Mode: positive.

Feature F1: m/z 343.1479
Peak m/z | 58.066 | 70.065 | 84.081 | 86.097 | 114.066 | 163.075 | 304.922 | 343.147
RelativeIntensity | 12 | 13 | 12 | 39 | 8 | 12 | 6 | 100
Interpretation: Likely formula C19H22N2O2S ([M+H]+, ion C19H23N2O2S+). A better scan would help confirm this. Elutes at 3.1 min.
Annotated peaks: 58.066 = C3H8N+ | 70.065 = C4H8N+ | 84.081 = C5H10N+ | 86.097 = C5H12N+ | 163.075 = C10H11O2+ (C9H12N2S lost) | 343.147 = C19H23N2O2S+ (precursor)
Ranked candidates for C19H22N2O2S [M+H]+: CC(=O)c1ccc2c(c1)N(CCCN(C)C)c1ccccc1S2=O (in silico): 0.15 | other: 0.85

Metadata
Organism or sample type: Mus musculus
Instrument: Q Exactive
Preparation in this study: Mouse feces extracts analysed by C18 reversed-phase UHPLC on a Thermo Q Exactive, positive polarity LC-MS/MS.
This injection: material: feces; medium: normal chow diet; genotype: Fpr1 knockout
Project: SEED - Fpr1
